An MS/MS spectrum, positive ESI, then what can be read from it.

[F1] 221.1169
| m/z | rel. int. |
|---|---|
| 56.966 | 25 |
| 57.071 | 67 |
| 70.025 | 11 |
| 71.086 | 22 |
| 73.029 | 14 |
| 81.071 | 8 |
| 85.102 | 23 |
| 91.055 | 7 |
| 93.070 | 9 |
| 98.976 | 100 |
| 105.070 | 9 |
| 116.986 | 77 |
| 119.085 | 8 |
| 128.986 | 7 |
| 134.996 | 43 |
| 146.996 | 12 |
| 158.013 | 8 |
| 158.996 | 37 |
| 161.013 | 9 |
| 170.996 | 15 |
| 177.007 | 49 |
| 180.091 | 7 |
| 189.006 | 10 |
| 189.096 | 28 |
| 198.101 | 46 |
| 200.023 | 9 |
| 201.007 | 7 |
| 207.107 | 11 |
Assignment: Best ion formula, uncertain: C13H17O3+. Much of the strong signal is not assigned to this ion. Energy setting: 27.5.

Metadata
Source given for the study: Polygonatum cyrtonema
Instrument: Q Exactive
Project: Reference metabolome of Polygonatum cyrtonema, several tissues, redundant spectra removed
